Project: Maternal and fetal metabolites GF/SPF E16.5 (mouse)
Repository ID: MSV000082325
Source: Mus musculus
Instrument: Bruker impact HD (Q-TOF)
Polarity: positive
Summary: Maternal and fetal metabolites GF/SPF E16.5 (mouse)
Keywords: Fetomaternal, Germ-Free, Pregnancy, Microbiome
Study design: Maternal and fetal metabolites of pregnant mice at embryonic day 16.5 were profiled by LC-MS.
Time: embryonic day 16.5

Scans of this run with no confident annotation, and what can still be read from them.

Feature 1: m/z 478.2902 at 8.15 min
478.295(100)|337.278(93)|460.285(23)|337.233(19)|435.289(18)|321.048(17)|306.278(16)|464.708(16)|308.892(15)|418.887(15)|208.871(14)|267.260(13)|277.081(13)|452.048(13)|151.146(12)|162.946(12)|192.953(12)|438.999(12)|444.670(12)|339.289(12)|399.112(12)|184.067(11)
The ion is C23H45NO7P+. A better scan would help confirm this. Some main peaks are unassigned, so the spectrum may be mixed.

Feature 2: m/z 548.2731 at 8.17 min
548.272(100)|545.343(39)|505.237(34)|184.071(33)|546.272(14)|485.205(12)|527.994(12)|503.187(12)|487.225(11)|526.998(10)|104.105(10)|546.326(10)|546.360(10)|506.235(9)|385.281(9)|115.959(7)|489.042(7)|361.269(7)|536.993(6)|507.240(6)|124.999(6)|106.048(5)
The ion is C27H44NNaO7P+. A better scan would help confirm this.

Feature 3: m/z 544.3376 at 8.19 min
544.338(100) <precursor>|184.072(61) <C5H15NO4P+>|104.105(20)|542.315(10)|483.247(4)|526.322(4)|498.495(4)|185.070(4)|166.061(3) <C5H13NO3P+>|507.494(3)|258.108(3) <C8H21NO6P+>|505.232(3)|86.093(2)|124.998(2)|361.276(2)|510.005(2)|119.087(1)|527.342(1)
Tentatively the lipid LPC 20:4 (C28H50NO7P, [M+H]+). Confidence 0.65.

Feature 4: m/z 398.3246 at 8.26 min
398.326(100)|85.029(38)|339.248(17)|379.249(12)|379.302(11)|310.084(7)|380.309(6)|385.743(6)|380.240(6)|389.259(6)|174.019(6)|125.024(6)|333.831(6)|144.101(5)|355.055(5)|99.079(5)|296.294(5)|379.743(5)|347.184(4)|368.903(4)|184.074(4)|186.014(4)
Ion formula probably C23H44NO4+.

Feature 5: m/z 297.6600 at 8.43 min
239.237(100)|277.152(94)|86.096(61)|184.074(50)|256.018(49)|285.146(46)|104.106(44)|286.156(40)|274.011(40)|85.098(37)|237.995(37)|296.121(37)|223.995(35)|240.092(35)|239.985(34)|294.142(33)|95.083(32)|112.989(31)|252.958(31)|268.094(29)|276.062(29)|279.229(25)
No confident formula. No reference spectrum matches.

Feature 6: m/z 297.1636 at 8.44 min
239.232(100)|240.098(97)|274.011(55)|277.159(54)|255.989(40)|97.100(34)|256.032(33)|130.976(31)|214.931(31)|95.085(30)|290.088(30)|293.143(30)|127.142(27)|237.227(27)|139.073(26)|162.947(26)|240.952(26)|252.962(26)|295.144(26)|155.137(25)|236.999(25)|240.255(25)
No confident formula. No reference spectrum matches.

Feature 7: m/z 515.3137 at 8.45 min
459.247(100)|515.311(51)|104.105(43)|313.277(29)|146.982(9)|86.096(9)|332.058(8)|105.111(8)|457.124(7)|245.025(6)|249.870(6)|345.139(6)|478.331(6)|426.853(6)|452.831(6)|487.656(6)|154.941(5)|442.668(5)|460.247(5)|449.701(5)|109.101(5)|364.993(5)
No confident formula. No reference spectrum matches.

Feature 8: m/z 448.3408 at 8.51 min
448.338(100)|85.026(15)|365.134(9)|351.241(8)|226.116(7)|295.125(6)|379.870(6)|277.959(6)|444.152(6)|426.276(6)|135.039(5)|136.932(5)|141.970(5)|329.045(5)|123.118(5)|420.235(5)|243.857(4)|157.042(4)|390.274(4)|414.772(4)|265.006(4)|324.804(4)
Ion formula probably C27H46NO4+.

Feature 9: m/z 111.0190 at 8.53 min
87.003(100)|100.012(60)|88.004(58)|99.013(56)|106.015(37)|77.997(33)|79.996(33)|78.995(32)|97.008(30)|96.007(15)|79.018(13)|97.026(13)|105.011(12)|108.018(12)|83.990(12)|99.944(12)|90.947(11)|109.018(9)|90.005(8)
No confident formula. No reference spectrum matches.

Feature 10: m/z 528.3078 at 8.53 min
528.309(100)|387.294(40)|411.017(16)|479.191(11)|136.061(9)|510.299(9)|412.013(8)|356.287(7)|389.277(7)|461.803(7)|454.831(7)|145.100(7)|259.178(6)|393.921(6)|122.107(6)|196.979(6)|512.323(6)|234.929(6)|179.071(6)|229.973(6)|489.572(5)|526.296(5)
Ion formula probably C27H47NO7P+.

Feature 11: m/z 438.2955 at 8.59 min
438.295(100) <precursor>|266.283(54) <C18H36N+>|420.283(9)|284.296(6) <C18H38NO+>|285.301(4)|395.263(3)|84.077(3)|136.930(3)|364.243(3)|364.271(3)|331.214(3)|403.793(3)|274.038(2)|150.982(2)|355.056(2)|267.286(2)|336.113(2)|400.144(2)|279.932(2)|304.094(2)|421.227(2)|142.941(2)
Tentatively the lipid LPE O-16:1 (C21H44NO6P, [M+H]+). Confidence 0.57.

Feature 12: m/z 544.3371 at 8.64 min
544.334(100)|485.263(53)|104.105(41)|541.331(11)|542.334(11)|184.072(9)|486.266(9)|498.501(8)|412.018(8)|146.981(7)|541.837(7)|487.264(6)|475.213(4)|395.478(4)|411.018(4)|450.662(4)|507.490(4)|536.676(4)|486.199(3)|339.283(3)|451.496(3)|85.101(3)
Probably LPC 18:1, C26H52NO7P, as [M+Na]+.

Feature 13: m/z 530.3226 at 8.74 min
530.323(100) <precursor>|389.301(33) <C25H41O3+>|512.310(18) <C27H47NO6P+ (H2O lost)>|390.310(8) <C21H45NO3P+>|173.018(5)|411.021(3)|513.327(3)|412.025(2)|391.318(2) <C25H43O3+>|203.176(2)|358.307(2)|428.030(2)|487.278(2) <C25H44O7P+ (C2H5N lost)>|198.050(2)|491.225(2)|387.096(2)|404.243(2)|184.064(2)|500.879(2)|409.031(2)|197.128(1)|399.467(1)
Tentatively the lipid LPE 22:4 (C27H48NO7P, [M+H]+). Confidence 0.70.

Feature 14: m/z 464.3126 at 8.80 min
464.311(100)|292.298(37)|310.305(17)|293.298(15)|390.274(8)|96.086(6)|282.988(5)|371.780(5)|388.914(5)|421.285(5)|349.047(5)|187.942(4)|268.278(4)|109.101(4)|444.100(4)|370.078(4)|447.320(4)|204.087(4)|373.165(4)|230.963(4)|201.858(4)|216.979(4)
Ion formula probably C23H47NO6P+.

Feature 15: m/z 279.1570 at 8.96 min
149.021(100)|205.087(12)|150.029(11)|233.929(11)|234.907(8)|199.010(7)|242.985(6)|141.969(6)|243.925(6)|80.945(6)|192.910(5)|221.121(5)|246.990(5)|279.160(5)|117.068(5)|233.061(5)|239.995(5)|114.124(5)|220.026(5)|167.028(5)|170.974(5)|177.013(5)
The ion is C16H23O4+. A better scan would help confirm this. Some main peaks are unassigned, so the spectrum may be mixed.
